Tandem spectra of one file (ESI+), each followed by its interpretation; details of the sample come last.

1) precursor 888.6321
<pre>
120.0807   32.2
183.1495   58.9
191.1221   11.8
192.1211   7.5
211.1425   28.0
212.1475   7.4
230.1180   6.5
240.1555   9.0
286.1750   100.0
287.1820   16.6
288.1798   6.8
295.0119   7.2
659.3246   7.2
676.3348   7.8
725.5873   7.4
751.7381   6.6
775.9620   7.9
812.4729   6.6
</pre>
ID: By mass alone: 120.0807 C8H10N+. Commonly read as 120.0807 (phenylalanine immonium), though other structures fit. tR 3.6 min.

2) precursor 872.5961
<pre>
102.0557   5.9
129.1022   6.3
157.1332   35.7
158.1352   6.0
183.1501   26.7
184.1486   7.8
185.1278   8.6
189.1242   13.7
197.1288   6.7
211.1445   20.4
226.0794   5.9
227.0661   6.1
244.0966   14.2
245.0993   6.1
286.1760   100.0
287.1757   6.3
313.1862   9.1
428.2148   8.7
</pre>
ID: By mass alone: 129.1022 C6H13N2O+, 102.0557 C4H8NO2+. tR 3.7 min.

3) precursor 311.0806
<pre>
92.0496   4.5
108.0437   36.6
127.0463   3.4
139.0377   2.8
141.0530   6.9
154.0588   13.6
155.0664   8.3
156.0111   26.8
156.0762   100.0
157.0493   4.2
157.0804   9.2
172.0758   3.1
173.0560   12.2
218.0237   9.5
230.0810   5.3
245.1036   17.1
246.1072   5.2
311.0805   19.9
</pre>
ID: Likely Sulfadimethoxine, COc1cc(NS(=O)(=O)c2ccc(N)cc2)nc(OC)n1 (C12H14N4O4S, [M+H]+). Likely class: Benzene and substituted derivatives. Estimated probability 0.77. tR 3.8 min.
Assigned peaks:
  92.0496: C6H6N+ (piece *c1ccc(N)cc1)
  108.0437: C6H6NO+
  156.0111: C6H6NO2S+ (piece *S(=O)(=O)c1ccc(N)cc1)
  156.0762: C6H10N3O2+ (piece *Nc1cc(OC)nc(OC)n1)
  157.0493: C7H9O4+
  173.0560: C6H9N2O4+
  218.0237: C6H8N3O4S+ (piece *S(=O)(=O)Nc1cc(OC)nc(OC)n1)
  245.1036: C12H13N4O2+
  311.0805: precursor
Structure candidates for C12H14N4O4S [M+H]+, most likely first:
  Sulfadimethoxine, COc1cc(NS(=O)(=O)c2ccc(N)cc2)nc(OC)n1 (77%)
  sulphamoprine, COc1cc(OC)nc(NS(=O)(=O)c2ccc(N)cc2)n1 (9%)
  Sulfadoxine, COc1ncnc(NS(=O)(=O)c2ccc(N)cc2)c1OC (5%)
  none of these (9%)

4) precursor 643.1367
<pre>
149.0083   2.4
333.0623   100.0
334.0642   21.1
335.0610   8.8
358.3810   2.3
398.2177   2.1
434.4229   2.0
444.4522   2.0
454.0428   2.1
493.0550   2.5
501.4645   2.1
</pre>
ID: Best ion formula, uncertain: C24H28N8NaO8S2+. Estimated probability 0.79. tR 3.9 min.

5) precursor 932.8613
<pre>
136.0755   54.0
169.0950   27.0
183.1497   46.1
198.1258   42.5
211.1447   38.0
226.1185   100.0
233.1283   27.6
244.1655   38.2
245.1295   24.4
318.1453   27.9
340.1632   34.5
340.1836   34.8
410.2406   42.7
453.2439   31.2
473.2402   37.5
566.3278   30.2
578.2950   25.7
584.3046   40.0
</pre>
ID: Best ion formula, uncertain: C59H114NO6+. This scan alone may not settle the call. Some main peaks are unassigned, so the spectrum may be mixed. tR 4.9 min.

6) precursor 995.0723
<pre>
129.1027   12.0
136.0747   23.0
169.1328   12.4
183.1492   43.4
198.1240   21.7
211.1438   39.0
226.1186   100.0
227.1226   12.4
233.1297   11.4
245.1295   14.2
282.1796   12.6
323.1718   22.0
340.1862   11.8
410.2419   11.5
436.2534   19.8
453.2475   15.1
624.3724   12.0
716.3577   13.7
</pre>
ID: By mass alone: 129.1027 C6H13N2O+. tR 5.0 min.

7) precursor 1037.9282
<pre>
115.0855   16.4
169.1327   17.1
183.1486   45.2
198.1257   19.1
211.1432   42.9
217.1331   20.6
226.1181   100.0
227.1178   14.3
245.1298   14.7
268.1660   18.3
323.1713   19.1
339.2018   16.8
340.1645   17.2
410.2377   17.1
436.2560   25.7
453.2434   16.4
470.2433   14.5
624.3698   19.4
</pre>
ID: Not annotated. tR 5.0 min.

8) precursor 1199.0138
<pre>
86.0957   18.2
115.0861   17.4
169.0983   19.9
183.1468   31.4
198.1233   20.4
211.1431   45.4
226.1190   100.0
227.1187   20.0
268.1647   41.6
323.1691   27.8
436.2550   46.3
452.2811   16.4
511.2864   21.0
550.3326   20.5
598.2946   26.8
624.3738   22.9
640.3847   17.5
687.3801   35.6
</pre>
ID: By mass alone: 115.0861 C5H11N2O+, 86.0957 C5H12N+. Commonly read as 86.0957 (leucine or isoleucine immonium), though other structures fit. tR 5.0 min.

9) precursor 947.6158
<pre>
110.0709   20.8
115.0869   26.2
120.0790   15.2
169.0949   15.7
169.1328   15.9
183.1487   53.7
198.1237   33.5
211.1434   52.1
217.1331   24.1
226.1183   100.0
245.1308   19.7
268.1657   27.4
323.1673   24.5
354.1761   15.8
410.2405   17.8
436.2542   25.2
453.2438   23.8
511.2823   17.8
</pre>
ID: By mass alone: 115.0869 C5H11N2O+, 110.0709 C5H8N3+. Commonly read as 110.0709 (histidine immonium), though other structures fit. tR 5.0 min.

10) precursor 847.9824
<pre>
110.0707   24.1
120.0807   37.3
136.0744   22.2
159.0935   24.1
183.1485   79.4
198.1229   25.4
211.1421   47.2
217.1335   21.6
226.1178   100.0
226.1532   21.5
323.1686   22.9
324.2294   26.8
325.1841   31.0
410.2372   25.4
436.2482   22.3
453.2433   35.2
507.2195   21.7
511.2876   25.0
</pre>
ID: By mass alone: 120.0807 C8H10N+, 110.0707 C5H8N3+. Commonly read as 120.0807 (phenylalanine immonium), 110.0707 (histidine immonium), though other structures fit. tR 5.1 min.

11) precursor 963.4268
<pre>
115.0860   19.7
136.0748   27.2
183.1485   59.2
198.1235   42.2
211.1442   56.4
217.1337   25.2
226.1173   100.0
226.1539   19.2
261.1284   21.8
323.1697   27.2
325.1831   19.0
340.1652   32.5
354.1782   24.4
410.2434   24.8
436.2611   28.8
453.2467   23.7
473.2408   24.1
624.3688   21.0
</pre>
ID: By mass alone: 115.0860 C5H11N2O+. tR 5.1 min.

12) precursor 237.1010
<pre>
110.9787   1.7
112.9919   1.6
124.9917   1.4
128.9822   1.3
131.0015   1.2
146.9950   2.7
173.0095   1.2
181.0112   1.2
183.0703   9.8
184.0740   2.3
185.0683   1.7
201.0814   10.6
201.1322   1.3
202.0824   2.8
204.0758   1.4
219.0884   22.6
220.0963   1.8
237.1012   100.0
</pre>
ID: Best ion formula, uncertain: C15H13N2O+. This scan alone may not settle the call. tR 5.1 min.

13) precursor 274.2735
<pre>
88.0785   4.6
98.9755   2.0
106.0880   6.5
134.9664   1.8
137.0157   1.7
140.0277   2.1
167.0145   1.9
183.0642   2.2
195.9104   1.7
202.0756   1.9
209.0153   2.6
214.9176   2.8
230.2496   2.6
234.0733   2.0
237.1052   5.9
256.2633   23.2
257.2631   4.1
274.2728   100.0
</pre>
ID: Composition C16H36NO2+; not identified further. tR 5.3 min.

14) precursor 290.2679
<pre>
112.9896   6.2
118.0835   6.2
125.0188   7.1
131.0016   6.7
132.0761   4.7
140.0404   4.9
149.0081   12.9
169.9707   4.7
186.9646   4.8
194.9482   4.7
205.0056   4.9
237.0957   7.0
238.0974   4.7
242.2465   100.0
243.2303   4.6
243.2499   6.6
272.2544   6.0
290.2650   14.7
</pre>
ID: Best ion formula, uncertain: C16H36NO3+. This scan alone may not settle the call. Estimated probability 0.88. tR 5.4 min.
Assigned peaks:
  242.2465: C15H32NO+

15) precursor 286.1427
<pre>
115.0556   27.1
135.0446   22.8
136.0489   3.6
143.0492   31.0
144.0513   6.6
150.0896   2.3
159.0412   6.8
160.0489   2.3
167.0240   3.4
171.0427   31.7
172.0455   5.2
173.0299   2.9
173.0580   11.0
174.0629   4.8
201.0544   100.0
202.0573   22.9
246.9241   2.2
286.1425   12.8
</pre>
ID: Composition C17H20NO3+; not identified further. Likely class: Benzodioxoles. This scan alone may not settle the call. Estimated probability 0.98. tR 5.5 min.
Assigned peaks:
  135.0446: C8H7O2+
  143.0492: C10H7O+
  201.0544: C12H9O3+
  286.1425: precursor

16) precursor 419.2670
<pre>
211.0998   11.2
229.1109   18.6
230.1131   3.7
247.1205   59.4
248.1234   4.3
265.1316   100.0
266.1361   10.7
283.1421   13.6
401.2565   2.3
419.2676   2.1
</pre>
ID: Candidate ion formulas, none certain: C20H40N2O5P+, score 0.14. tR 6.1 min.

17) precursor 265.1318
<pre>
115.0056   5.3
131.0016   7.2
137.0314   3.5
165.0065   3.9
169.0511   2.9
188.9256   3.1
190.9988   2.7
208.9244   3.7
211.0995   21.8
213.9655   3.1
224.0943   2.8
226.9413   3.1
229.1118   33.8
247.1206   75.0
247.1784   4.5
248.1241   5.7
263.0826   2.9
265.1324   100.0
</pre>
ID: Best ion formula, uncertain: C17H17N2O+. This scan alone may not settle the call. tR 6.2 min.

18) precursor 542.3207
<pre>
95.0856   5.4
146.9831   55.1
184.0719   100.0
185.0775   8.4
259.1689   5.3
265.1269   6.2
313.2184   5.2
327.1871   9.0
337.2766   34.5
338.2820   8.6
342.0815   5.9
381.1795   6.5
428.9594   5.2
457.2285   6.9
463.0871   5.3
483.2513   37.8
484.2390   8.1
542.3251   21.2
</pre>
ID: Best ion formula, uncertain: C26H50NNaO7P+. Likely class: Glycerophospholipids. Estimated probability 0.87. tR 6.2 min.
Assigned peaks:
  95.0856: C7H11+
  146.9831: C4H4O4P+
  184.0719: C9H12O4+•
  259.1689: C17H23O2+
  337.2766: C24H35N+•
  381.1795: C18H31NaO5P+
  542.3251: precursor

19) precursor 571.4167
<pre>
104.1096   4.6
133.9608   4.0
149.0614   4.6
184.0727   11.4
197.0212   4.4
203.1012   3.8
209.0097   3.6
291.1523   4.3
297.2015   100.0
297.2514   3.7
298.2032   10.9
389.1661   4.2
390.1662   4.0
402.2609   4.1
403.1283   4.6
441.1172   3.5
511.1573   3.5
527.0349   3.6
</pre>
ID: Composition C30H60NaO8+; not identified further. This scan alone may not settle the call. tR 6.4 min.

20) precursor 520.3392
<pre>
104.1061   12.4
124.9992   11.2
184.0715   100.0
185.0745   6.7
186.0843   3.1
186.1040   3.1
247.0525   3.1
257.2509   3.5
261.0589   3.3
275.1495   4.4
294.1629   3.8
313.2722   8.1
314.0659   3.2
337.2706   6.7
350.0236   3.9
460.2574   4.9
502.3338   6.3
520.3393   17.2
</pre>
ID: Composition C26H51NO7P+; not identified further. This scan alone may not settle the call. tR 6.4 min.

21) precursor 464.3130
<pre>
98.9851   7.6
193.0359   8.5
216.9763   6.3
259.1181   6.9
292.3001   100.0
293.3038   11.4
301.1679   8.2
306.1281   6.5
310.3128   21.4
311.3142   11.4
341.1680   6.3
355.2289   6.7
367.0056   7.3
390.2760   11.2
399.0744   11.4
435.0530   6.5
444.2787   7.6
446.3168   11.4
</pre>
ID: Ion C23H47NO6P+, likely [M+H]+ of C23H46NO6P; structure open. Likely class: Glycerophospholipids. Estimated probability 0.76. tR 6.8 min.
Assigned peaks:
  98.9851: H4O4P+
  292.3001: C20H38N+
  390.2760: C20H41NO4P+

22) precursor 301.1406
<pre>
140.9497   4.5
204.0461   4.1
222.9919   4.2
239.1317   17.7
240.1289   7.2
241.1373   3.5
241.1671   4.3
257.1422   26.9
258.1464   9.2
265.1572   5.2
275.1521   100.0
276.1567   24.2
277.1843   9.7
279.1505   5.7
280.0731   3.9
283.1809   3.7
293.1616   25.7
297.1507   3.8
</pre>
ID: Composition C16H22NaO4+; not identified further. Another ion of the same compound would help confirm this. Some main peaks are unassigned, so the spectrum may be mixed. tR 6.9 min.

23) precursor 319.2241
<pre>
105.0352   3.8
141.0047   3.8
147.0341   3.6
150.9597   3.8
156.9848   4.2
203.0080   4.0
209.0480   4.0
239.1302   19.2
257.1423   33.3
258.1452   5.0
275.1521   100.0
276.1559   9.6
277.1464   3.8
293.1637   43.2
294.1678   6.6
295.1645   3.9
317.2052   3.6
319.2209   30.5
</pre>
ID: Composition C18H32NaO3+; not identified further. Another ion of the same compound would help confirm this. Some main peaks are unassigned, so the spectrum may be mixed. tR 7.0 min.

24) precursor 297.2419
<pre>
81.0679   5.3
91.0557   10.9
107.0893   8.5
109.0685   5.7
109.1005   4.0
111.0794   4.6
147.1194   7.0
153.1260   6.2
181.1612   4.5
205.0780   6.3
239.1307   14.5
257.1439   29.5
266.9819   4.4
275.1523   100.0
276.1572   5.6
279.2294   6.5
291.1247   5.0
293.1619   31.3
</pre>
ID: Composition C18H33O3+; not identified further. This scan alone may not settle the call. Some main peaks are unassigned, so the spectrum may be mixed. tR 7.0 min.

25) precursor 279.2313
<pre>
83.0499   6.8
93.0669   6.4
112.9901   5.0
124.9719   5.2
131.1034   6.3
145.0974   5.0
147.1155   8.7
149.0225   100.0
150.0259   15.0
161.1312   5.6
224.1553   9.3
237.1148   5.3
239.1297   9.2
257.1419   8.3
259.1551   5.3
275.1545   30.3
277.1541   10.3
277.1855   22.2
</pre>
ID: Best ion formula, uncertain: C18H31O2+. This scan alone may not settle the call. Some main peaks are unassigned, so the spectrum may be mixed. tR 7.0 min.

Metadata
Species: Homo sapiens
Mass spectrometer: maXis
Method: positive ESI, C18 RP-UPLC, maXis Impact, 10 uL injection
Extract: methanol-water (4:1)
Clinical group: healthy
Material: breast milk
Keywords: breast milk, GNPS, SEED CMI
